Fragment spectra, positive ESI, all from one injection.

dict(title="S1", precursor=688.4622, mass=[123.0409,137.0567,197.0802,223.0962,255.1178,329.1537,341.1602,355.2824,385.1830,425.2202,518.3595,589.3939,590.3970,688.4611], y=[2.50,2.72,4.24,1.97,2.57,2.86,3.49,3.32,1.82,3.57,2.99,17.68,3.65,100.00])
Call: Likely formula C35H63N5O7 ([M+Na]+, ion C35H63N5NaO7+). A better scan would help confirm this. (p = 0.79). RT 5.7 min.
Peak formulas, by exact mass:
  137.0567 = C3H9N2O4+
  197.0802 = C9H10N4Na+
  255.1178 = C20H15+
  329.1537 = C23H21O2+
  355.2824 = C19H40NaO4+
  589.3939 = C30H54N4NaO6+ (C5H9NO lost)
  688.4611 = C35H63N5NaO7+ (precursor)
Structure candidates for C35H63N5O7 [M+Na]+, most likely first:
  CCCCCCCC(C)CC(C)C1OC(=O)C(C)NC(=O)C(C)NC(=O)C(CC(C)C)NC(=O)C(C(C)C)NC(=O)CNC(=O)C1C (in silico), p=10%
  CC(C)CCCCC(C)(C)CCCC1CC(=O)NCC(=O)NC(C(C)C)C(=O)NC(CC(C)C)C(=O)NC(C)C(=O)NC(C)C(=O)O1, p=6%
  other, p=84%

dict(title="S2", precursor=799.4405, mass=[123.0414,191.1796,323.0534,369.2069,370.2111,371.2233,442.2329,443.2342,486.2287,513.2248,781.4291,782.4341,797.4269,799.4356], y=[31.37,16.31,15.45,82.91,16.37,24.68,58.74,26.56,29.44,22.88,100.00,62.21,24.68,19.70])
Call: The ion is C48H63O10+. RT 5.3 min.

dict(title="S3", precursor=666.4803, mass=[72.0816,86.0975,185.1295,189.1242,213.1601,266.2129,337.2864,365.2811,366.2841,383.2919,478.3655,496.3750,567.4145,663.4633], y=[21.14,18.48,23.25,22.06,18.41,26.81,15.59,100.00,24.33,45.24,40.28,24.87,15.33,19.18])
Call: Likely formula C35H63N5O7 ([M+H]+, ion C35H64N5O7+). (p = 0.87). RT 5.6 min.
Peak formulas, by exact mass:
  72.0816 = C4H10N+
  86.0975 = C5H12N+
  185.1295 = C9H17N2O2+
  189.1242 = C8H17N2O3+
  213.1601 = C11H21N2O2+
  266.2129 = C16H28NO2+
  337.2864 = C20H37N2O2+
  365.2811 = C21H37N2O3+
  383.2919 = C21H39N2O4+
  478.3655 = C27H48N3O4+
  496.3750 = C27H50N3O5+
  567.4145 = C30H55N4O6+ (C5H9NO lost)
Structure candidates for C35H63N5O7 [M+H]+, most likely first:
  Scopularide D, CCCCCCC(C)CC(C)C1CC(=O)NCC(=O)NC(C(C)C)C(=O)NC(CC(C)C)C(=O)NC(C)C(=O)NC(C(C)C)C(=O)O1, p=15%
  CCCCCCCCCCCC1CC(=O)NCC(=O)NC(C(C)C)C(=O)NC(CC(C)C)C(=O)NC(C)C(=O)NC(C(C)C)C(=O)O1 (in silico), p=3%
  other, p=82%

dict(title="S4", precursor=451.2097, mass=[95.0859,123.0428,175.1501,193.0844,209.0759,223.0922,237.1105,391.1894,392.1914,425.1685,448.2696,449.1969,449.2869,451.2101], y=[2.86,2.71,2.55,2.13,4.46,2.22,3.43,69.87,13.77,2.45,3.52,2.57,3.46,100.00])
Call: Likely formula C25H32O6 ([M+Na]+, ion C25H32NaO6+). (p = 0.77). RT 5.1 min.
Peak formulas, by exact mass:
  95.0859 = C7H11+
  237.1105 = C11H18NaO4+
  391.1894 = C23H28NaO4+ (C2H4O2 lost)
  451.2101 = C25H32NaO6+ (precursor)

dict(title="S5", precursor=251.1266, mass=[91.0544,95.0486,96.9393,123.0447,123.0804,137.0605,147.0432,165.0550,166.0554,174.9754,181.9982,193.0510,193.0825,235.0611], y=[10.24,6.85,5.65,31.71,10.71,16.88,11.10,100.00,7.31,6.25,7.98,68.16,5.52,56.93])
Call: Small ions: 91.0544 C7H7+. RT 9.4 min.

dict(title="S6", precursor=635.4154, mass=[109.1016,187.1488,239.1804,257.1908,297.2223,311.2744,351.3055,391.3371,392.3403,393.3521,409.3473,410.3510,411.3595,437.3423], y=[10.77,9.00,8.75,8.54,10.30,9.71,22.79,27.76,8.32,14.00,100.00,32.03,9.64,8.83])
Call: Small ions: 109.1016 C8H13+. RT 5.1 min.

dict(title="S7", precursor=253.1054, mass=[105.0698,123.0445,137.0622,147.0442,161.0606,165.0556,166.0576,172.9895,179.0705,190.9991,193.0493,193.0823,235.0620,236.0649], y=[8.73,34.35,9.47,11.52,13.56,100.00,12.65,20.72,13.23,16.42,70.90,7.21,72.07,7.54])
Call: Best ion formula, uncertain: C11H18NaO5+. The call may need more than this one scan. Some main peaks are unassigned, so the spectrum may be mixed. RT 9.6 min.

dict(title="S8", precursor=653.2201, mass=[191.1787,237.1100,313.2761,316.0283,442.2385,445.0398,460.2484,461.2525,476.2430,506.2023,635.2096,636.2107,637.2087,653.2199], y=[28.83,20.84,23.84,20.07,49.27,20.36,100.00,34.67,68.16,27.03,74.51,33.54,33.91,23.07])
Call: Mass differences fit H2O to 635.2096. RT 4.9 min.

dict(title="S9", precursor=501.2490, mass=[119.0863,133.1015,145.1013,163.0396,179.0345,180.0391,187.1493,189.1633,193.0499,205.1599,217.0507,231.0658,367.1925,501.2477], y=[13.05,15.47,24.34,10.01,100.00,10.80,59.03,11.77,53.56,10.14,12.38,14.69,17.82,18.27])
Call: Likely formula C28H36O8 ([M+H]+, ion C28H37O8+). (p = 0.78). RT 4.8 min.
Peak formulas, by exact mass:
  119.0863 = C9H11+
  133.1015 = C10H13+
  145.1013 = C11H13+
  163.0396 = C9H7O3+
  179.0345 = C9H7O4+
  187.1493 = C14H19+
  193.0499 = C10H9O4+
  205.1599 = C14H21O+
  217.0507 = C12H9O4+
  231.0658 = C13H11O4+
  367.1925 = C23H27O4+
  501.2477 = C28H37O8+ (precursor)

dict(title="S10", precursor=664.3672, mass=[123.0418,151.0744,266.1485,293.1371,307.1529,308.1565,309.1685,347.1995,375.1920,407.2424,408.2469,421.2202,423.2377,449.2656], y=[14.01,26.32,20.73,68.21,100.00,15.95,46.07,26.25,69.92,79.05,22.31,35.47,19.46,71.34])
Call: Not annotated. RT 6.2 min.

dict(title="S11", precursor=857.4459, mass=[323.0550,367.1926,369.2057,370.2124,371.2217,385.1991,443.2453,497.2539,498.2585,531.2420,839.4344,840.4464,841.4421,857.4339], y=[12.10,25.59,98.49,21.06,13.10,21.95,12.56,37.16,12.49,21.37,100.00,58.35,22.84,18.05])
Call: Best ion formula, uncertain: C50H65O12+. RT 5.2 min.

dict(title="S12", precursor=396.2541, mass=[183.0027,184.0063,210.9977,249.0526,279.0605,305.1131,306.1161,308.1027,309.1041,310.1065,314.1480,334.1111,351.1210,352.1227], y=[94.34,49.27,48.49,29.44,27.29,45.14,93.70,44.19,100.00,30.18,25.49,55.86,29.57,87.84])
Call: The ion is C25H34NO3+. A better scan would help confirm this. Some main peaks are unassigned, so the spectrum may be mixed. RT 5.5 min.

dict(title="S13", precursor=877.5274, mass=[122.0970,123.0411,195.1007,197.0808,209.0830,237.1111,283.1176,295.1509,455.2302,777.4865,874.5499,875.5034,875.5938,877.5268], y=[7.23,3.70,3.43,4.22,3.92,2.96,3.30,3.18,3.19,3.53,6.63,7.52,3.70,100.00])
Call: Small ions: 122.0970 C8H12N+. RT 7.0 min.

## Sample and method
Organism or sample type: Acremonium psammosporum
Instrument: impact HD
Preparation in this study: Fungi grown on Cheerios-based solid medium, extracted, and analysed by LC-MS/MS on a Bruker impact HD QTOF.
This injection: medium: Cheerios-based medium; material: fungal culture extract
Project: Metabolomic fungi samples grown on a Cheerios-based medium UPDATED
Keywords: Metabolomic, fungi, Microbes, Cheerios
